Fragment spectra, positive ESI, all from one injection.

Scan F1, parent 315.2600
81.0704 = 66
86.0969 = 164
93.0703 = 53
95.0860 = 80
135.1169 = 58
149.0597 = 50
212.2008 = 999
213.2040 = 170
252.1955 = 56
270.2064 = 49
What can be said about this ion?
Fragments with one fitting formula: 95.0860 C7H11+, 93.0703 C7H9+, 86.0969 C5H12N+, 81.0704 C6H9+. Possible markers: 86.0969 (leucine or isoleucine immonium). Retention time: 3.6 min.

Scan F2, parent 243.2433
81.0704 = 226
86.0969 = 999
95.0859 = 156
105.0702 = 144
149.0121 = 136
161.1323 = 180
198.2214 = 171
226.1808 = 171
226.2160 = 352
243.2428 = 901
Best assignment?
Tentative composition C14H31N2O+. Retention time: 3.6 min.
Fragment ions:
243.2428 C14H31N2O+ (precursor)
226.2160 C14H28NO+ (NH3 lost)
198.2214 C13H28N+ (CH3NO lost)
105.0702 C8H9+
95.0859 C7H11+
86.0969 C5H12N+
81.0704 C6H9+

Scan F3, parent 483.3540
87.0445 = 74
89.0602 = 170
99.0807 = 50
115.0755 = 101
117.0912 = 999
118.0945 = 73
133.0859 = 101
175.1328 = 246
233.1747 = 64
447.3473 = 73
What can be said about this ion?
[M+H]+ of C24H50O9; best candidate, uncertain: PPG (8), CC(O)COC(C)COC(C)COC(C)COC(C)COC(C)COC(C)COC(C)CO. Retention time: 3.9 min.
Fragment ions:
233.1747 C12H25O4+
175.1328 C9H19O3+
117.0912 C6H13O2+
115.0755 C6H11O2+
99.0807 C6H11O+
89.0602 C4H9O2+
87.0445 C4H7O2+
Chance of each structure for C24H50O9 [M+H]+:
PPG (8), CC(O)COC(C)COC(C)COC(C)COC(C)COC(C)COC(C)COC(C)CO 61%
OCCCOCCCOCCCOCCCOCCCOCCCOCCCOCCCO 3%
CC(O)COC(C)COC(C)COC(C)COCC(C)OCC(C)OCC(C)OCC(C)O 3%
not listed 33%

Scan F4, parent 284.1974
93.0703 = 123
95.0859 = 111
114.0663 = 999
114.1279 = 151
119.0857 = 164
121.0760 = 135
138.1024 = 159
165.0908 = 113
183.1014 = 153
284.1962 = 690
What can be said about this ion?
Tentative formulas, best first: C14H26N3O3+, score 0.10. Fragments with one fitting formula: 138.1024 C7H12N3+, 121.0760 C7H9N2+, 119.0857 C9H11+, 114.1279 C7H16N+, 114.0663 C4H8N3O+, 95.0859 C7H11+, 93.0703 C7H9+. Retention time: 3.6 min.

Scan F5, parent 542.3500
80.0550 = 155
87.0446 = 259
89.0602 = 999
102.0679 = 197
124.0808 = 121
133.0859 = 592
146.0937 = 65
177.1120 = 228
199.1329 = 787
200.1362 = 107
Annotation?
Tentative formulas, best first: C29H52NO6S+, score 0.57. The first would be C29H51NO6S as [M+H]+. Under C29H52NO6S+: fragments: 199.1329 C11H19O3+, 87.0446 C4H7O2+. Retention time: 3.6 min.

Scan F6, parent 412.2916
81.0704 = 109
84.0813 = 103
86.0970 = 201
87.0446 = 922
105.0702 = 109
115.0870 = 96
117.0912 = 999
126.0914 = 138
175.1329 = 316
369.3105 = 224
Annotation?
Tentative composition C19H42NO8+. A better scan would help confirm this. Retention time: 3.8 min.
Fragment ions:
175.1329 C9H19O3+
117.0912 C6H13O2+
105.0702 C8H9+
87.0446 C4H7O2+
81.0704 C6H9+

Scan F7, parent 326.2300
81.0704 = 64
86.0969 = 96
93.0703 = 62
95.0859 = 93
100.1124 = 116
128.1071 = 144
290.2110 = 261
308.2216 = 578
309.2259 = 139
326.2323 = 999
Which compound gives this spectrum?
Tentative formulas, best first: C16H33NNaO4+, score 0.35. Neutral losses: H2O to 308.2216, 2 H2O to 290.2110. Fragments with one fitting formula: 100.1124 C6H14N+, 95.0859 C7H11+, 93.0703 C7H9+, 86.0969 C5H12N+, 81.0704 C6H9+. Possible markers: 86.0969 (leucine or isoleucine immonium). Retention time: 3.6 min.

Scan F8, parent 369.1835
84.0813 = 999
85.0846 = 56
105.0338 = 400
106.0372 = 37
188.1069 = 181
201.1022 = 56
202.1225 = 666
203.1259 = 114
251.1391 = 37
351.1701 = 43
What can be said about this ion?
Tentative formulas, best first: C18H29N2O4S+, score 0.33. Fragments with one fitting formula: 84.0813 C5H10N+. Possible markers: 84.0813 (lysine or pipecolate immonium). Retention time: 3.4 min.

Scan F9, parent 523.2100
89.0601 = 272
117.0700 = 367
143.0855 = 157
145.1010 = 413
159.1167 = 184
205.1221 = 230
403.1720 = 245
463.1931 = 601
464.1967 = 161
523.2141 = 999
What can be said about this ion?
Fragments with one fitting formula: 159.1167 C12H15+, 145.1010 C11H13+, 143.0855 C11H11+, 117.0700 C9H9+, 89.0601 C4H9O2+. Possible markers: 89.0601 (polyethylene glycol unit). Retention time: 4.1 min.

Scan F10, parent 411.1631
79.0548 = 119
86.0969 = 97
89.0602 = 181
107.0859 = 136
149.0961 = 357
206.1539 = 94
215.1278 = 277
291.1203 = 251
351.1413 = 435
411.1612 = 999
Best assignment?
Fragments with one fitting formula: 107.0859 C8H11+, 89.0602 C4H9O2+, 86.0969 C5H12N+, 79.0548 C6H7+. Possible markers: 89.0602 (polyethylene glycol unit), 86.0969 (leucine or isoleucine immonium). Retention time: 3.6 min.

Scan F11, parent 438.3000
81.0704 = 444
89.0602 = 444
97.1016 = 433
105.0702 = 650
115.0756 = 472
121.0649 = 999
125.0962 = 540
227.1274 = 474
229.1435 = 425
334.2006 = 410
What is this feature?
Tentative composition C28H40NO3+. Retention time: 3.8 min.
Fragment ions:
125.0962 C8H13O+
121.0649 C8H9O+
115.0756 C6H11O2+
105.0702 C8H9+
97.1016 C7H13+
81.0704 C6H9+

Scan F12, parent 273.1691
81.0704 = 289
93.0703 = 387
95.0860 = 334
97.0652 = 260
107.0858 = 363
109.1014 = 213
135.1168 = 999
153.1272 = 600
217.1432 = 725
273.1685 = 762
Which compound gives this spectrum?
Fragments with one fitting formula: 135.1168 C10H15+, 109.1014 C8H13+, 107.0858 C8H11+, 97.0652 C6H9O+, 95.0860 C7H11+, 93.0703 C7H9+, 81.0704 C6H9+. Retention time: 3.3 min.

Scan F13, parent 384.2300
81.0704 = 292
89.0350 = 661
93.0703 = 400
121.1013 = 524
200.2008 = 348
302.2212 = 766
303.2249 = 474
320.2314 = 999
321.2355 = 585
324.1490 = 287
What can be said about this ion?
Fragments with one fitting formula: 93.0703 C7H9+, 81.0704 C6H9+. Retention time: 4.3 min.

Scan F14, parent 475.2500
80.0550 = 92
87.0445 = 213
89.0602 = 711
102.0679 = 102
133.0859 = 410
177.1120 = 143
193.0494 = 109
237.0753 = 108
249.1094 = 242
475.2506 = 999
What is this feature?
C21H40NaO10+; most likely C21H40O10 as [M+Na]+. No structure assigned. This ion alone may not settle the call. Retention time: 3.3 min.
Fragment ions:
475.2506 C21H40NaO10+ (precursor)
237.0753 C12H13O5+
193.0494 C10H9O4+
177.1120 C8H17O4+
89.0602 C4H9O2+
87.0445 C4H7O2+

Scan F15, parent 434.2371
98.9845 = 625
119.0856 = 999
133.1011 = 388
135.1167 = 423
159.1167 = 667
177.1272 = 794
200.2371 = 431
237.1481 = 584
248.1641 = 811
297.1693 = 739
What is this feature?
Composition C20H36NO9+; not identified further. A better scan would help confirm this. Retention time: 4.0 min.
Fragment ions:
297.1693 C16H25O5+
237.1481 C14H21O3+
200.2371 C13H30N+
177.1272 C12H17O+
159.1167 C12H15+
135.1167 C10H15+
119.0856 C9H11+

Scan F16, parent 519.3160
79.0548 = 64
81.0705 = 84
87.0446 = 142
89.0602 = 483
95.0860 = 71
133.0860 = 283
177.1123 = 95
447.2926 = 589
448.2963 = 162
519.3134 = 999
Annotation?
Fragments with one fitting formula: 95.0860 C7H11+, 89.0602 C4H9O2+, 87.0446 C4H7O2+, 81.0705 C6H9+, 79.0548 C6H7+. Possible markers: 89.0602 (polyethylene glycol unit). Retention time: 3.9 min.

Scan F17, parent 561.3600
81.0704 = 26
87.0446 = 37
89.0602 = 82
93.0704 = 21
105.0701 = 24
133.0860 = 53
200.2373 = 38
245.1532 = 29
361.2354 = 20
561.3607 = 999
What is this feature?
Fragments with one fitting formula: 105.0701 C8H9+, 93.0704 C7H9+, 89.0602 C4H9O2+, 87.0446 C4H7O2+, 81.0704 C6H9+. Possible markers: 89.0602 (polyethylene glycol unit). Retention time: 4.3 min.

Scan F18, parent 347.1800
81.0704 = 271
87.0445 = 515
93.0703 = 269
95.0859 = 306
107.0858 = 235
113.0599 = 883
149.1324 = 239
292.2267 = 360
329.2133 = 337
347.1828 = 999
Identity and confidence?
Fragments with one fitting formula: 149.1324 C11H17+, 113.0599 C6H9O2+, 107.0858 C8H11+, 95.0859 C7H11+, 93.0703 C7H9+, 87.0445 C4H7O2+, 81.0704 C6H9+. Retention time: 4.3 min.

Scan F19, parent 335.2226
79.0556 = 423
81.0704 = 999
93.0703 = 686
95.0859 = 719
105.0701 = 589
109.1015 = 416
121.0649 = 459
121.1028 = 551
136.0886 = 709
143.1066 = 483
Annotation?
Fragments with one fitting formula: 109.1015 C8H13+, 105.0701 C8H9+, 95.0859 C7H11+, 93.0703 C7H9+, 81.0704 C6H9+. Retention time: 3.7 min.

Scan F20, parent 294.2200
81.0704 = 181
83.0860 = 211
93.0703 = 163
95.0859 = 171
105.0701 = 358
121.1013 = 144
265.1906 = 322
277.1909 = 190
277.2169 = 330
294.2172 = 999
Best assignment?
Fragments with one fitting formula: 105.0701 C8H9+, 95.0859 C7H11+, 93.0703 C7H9+, 83.0860 C6H11+, 81.0704 C6H9+. Retention time: 3.4 min.

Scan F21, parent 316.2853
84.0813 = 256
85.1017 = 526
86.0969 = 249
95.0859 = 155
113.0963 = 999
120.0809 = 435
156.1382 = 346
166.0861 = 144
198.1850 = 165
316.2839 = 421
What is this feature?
Tentative composition C18H38NO3+. Retention time: 3.5 min.
Fragment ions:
316.2839 C18H38NO3+ (precursor)
198.1850 C12H24NO+
156.1382 C9H18NO+
113.0963 C7H13O+
95.0859 C7H11+
85.1017 C6H13+

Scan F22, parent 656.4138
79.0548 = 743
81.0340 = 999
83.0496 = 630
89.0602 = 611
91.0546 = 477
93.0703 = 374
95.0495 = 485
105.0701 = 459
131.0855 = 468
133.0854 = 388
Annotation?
Tentative formulas, best first: C38H58NO8+, score 0.46; C31H63NO11P+, score 0.12. Fragments with one fitting formula: 131.0855 C10H11+, 105.0701 C8H9+, 95.0495 C6H7O+, 93.0703 C7H9+, 91.0546 C7H7+, 89.0602 C4H9O2+, 83.0496 C5H7O+, 81.0340 C5H5O+, 79.0548 C6H7+. Possible markers: 91.0546 (benzyl or tropylium), 89.0602 (polyethylene glycol unit). Retention time: 3.6 min.

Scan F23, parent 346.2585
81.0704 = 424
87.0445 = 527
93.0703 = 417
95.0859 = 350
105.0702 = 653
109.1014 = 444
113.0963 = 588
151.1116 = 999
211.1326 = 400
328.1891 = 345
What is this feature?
Tentative composition C18H36NO5+. A better scan would help confirm this. Retention time: 4.0 min.
Fragment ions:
151.1116 C10H15O+
113.0963 C7H13O+
109.1014 C8H13+
105.0702 C8H9+
95.0859 C7H11+
93.0703 C7H9+
87.0445 C4H7O2+
81.0704 C6H9+

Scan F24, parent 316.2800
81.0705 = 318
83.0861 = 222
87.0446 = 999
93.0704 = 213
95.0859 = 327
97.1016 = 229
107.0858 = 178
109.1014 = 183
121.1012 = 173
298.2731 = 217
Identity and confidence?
Fragments with one fitting formula: 109.1014 C8H13+, 107.0858 C8H11+, 97.1016 C7H13+, 95.0859 C7H11+, 93.0704 C7H9+, 87.0446 C4H7O2+, 83.0861 C6H11+, 81.0705 C6H9+. Retention time: 3.9 min.

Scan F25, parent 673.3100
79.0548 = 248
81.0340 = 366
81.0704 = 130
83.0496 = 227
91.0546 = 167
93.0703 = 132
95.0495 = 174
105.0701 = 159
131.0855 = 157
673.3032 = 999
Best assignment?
Tentative formulas, best first: C25H53O20+, score 0.13. Fragments with one fitting formula: 131.0855 C10H11+, 105.0701 C8H9+, 95.0495 C6H7O+, 93.0703 C7H9+, 91.0546 C7H7+, 83.0496 C5H7O+, 81.0704 C6H9+, 81.0340 C5H5O+, 79.0548 C6H7+. Possible markers: 91.0546 (benzyl or tropylium). Retention time: 3.2 min.

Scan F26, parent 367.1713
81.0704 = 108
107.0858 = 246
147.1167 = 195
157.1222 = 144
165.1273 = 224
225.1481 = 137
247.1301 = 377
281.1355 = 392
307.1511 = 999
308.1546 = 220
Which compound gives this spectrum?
Neutral losses: C2H4O2 to 307.1511. Fragments with one fitting formula: 147.1167 C11H15+, 107.0858 C8H11+, 81.0704 C6H9+. Retention time: 4.1 min.

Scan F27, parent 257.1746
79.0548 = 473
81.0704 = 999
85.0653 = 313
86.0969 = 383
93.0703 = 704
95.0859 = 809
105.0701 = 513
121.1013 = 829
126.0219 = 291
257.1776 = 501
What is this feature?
Fragments with one fitting formula: 95.0859 C7H11+, 93.0703 C7H9+, 86.0969 C5H12N+, 85.0653 C5H9O+, 81.0704 C6H9+, 79.0548 C6H7+. Possible markers: 86.0969 (leucine or isoleucine immonium). Retention time: 3.7 min.

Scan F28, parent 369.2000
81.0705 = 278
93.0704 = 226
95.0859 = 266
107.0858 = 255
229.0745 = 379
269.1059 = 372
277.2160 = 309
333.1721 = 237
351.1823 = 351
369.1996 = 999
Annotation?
Fragments with one fitting formula: 107.0858 C8H11+, 95.0859 C7H11+, 93.0704 C7H9+, 81.0705 C6H9+. Retention time: 3.8 min.

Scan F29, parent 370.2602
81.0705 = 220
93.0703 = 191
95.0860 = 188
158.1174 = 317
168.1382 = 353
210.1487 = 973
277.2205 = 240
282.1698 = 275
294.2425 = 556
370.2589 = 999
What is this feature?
Tentative composition C20H36NO5+. Retention time: 3.9 min.
Fragment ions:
370.2589 C20H36NO5+ (precursor)
294.2425 C18H32NO2+ (C2H4O3 lost)
282.1698 C15H24NO4+ (C5H12O lost)
210.1487 C12H20NO2+
168.1382 C10H18NO+
158.1174 C8H16NO2+
95.0860 C7H11+
93.0703 C7H9+
81.0705 C6H9+

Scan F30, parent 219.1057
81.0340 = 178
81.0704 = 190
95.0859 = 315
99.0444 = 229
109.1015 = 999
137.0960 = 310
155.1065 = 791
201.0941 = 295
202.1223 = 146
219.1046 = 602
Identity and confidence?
Tentative formulas, best first: C10H19O3S+, score 0.54. Under C10H19O3S+: main product ions: 201.0941 C10H17O2S+, 155.1065 C9H15O2+, 137.0960 C9H13O+, 109.1015 C8H13+, 99.0444 C5H7O2+, 95.0859 C7H11+, 81.0704 C6H9+, 81.0340 C5H5O+. Retention time: 3.5 min.

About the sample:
Organism or sample type: Homo sapiens
MS platform: Q Exactive
Preparation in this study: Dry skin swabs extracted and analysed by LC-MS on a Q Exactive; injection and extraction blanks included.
Clinical group: post rupture
Time: 12 days since placement
Material: skin swab, left hip (dry swab)
Project: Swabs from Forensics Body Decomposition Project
Keywords: Corpse, Swab, Decomposition
Repository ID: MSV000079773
